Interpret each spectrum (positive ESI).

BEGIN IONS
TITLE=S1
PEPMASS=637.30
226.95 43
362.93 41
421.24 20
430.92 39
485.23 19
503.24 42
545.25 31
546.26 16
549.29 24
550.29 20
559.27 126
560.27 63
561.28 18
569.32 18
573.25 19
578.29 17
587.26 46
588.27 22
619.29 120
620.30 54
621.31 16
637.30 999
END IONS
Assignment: Ion formula probably C37H41N4O6+. Retention 9.6 min.

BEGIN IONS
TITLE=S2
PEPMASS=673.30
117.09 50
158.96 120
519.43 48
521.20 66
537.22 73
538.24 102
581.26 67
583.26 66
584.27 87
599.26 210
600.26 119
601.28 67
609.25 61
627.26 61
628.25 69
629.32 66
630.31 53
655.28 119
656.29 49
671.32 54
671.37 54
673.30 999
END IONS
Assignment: Ion C38H42N4NaO6+, likely [M+Na]+ of C38H42N4O6; structure open. This scan alone may not settle the call. Retention 10.0 min.

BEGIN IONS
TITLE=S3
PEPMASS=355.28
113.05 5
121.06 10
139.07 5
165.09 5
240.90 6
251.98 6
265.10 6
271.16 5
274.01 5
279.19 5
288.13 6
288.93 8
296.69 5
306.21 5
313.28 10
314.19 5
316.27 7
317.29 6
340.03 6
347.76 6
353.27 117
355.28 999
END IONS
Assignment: Ion formula probably C21H39O4+. This scan alone may not settle the call. Retention 6.5 min.

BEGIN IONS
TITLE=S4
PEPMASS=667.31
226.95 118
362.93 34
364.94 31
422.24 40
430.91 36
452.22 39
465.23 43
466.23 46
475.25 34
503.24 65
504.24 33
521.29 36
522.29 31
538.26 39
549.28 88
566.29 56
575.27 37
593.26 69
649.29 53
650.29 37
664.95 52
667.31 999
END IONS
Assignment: Ion formula probably C38H43N4O7+. This scan alone may not settle the call. Retention 9.9 min.

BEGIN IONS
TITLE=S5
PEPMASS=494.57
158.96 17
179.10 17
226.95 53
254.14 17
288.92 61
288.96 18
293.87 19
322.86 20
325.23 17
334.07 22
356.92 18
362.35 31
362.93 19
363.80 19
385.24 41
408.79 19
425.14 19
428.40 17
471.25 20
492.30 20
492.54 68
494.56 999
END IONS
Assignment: Ion formula probably C34H72N+. This scan alone may not settle the call. Retention 9.3 min.

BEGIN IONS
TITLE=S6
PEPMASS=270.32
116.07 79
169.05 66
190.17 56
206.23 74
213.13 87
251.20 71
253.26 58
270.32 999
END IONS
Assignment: Ion formula probably C18H40N+. Retention 6.6 min.

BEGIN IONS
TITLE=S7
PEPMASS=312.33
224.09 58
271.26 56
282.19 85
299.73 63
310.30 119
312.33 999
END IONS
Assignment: Ion formula probably C20H42NO+. This scan alone may not settle the call. Retention 9.5 min.

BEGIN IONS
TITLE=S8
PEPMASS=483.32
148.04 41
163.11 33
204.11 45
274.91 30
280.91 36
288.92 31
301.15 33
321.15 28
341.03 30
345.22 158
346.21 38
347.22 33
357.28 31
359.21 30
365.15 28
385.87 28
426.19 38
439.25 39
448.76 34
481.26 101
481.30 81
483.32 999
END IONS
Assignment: [M+Na]+ of C27H44N2O4; a weak lead is C=CCCCCC(C)C(=O)NCCCCC1C(OC)=CC(=O)N1C(=O)C(C)CCCCC=C or something close to it. This ion alone may not settle the call. Retention 6.7 min.

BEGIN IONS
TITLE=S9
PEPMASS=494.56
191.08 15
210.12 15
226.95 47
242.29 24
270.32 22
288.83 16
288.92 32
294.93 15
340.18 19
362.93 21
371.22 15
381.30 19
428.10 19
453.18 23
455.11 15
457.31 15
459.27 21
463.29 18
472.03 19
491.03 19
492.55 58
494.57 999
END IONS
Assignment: Ion formula probably C34H72N+. Retention 9.8 min.

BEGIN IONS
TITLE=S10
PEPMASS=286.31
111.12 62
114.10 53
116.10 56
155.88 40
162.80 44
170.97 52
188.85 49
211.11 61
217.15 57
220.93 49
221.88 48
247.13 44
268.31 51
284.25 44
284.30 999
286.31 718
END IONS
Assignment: Composition C18H40NO+; not identified further. This scan alone may not settle the call. Retention 8.9 min.

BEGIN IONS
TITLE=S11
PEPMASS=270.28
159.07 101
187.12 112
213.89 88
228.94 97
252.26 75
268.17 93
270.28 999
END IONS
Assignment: Ion formula probably C17H36NO+. This scan alone may not settle the call. Retention 9.5 min.

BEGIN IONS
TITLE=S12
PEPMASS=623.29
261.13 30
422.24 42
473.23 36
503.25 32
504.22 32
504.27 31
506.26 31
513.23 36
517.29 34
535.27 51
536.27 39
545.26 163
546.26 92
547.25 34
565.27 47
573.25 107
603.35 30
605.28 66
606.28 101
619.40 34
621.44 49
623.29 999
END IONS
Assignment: Ion C36H39N4O6+, likely [M+H]+ of C36H38N4O6; structure open. This scan alone may not settle the call. Retention 9.3 min.

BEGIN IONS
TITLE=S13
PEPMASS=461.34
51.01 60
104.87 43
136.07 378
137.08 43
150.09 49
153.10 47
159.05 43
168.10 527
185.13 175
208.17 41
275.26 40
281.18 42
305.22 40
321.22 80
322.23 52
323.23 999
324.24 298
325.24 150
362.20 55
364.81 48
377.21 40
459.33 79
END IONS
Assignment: [M+H]+ of C27H44N2O4; a weak lead is C=CCCCCC(C)C(=O)NCCCCC1C(OC)=CC(=O)N1C(=O)C(C)CCCCC=C or something close to it. Retention 6.7 min.
Candidates for C27H44N2O4 [M+H]+, with the chance of each: C=CCCCCC(C)C(=O)NCCCCC1C(OC)=CC(=O)N1C(=O)C(C)CCCCC=C, p=40%; none of these, p=60%

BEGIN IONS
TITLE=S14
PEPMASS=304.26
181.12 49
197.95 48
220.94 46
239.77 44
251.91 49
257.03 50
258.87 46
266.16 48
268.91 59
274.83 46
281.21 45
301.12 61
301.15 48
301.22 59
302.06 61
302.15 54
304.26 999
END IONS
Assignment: Composition C18H35NNaO+; not identified further. This ion alone may not settle the call. Retention 8.0 min.

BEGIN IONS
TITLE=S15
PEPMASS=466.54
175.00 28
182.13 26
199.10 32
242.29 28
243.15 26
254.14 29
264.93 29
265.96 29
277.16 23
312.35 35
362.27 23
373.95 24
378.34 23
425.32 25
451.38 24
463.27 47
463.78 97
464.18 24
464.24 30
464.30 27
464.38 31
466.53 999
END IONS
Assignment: Ion formula probably C32H68N+. This scan alone may not settle the call. Retention 9.9 min.

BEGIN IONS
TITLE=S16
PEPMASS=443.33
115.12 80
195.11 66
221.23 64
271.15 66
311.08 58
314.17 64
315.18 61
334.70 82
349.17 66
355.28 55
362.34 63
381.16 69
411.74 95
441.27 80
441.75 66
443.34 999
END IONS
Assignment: Composition C23H48NaO6+; not identified further. This ion alone may not settle the call. Retention 7.0 min.

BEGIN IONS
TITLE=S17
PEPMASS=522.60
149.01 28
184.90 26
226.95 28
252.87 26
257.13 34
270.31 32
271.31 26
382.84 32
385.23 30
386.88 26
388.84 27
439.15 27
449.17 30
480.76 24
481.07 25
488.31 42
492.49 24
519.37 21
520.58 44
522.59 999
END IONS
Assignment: Ion formula probably C36H76N+. Retention 9.6 min.

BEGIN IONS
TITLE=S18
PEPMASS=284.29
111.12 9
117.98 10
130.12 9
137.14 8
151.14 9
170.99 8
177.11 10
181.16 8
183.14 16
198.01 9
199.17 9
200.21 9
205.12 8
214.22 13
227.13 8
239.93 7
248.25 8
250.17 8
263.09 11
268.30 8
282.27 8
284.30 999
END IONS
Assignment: Ion formula probably C18H38NO+. Retention 8.9 min.

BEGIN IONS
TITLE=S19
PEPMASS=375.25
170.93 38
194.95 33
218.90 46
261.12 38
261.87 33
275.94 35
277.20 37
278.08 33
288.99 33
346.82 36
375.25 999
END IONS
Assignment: Ion formula probably C21H36NaO4+. This ion alone may not settle the call. Retention 6.4 min.

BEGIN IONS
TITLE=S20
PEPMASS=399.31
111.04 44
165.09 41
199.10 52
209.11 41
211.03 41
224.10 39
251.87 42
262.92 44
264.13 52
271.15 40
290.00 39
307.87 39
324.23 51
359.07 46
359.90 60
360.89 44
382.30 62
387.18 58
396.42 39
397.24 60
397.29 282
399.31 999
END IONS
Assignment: Composition C21H44NaO5+; not identified further. This ion alone may not settle the call. Retention 6.6 min.

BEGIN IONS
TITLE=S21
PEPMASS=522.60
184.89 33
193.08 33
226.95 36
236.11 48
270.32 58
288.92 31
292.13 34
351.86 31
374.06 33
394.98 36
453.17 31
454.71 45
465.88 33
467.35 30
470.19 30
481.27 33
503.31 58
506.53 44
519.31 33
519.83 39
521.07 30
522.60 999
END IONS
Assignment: Ion formula probably C36H76N+. Retention 9.0 min.

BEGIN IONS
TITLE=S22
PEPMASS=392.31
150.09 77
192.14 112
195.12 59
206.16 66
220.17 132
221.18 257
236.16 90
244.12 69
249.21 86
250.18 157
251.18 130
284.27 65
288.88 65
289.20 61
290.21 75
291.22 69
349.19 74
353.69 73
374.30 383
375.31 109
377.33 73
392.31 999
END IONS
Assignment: Ion formula probably C24H42NO3+. This scan alone may not settle the call. Retention 7.4 min.

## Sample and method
Source: Cyanobacteria
Instrument: maXis
Preparation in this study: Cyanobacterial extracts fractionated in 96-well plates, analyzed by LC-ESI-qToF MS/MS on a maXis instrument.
Method: LC-ESI-qToF MS/MS, maXis
Dataset: Cyanobacteria
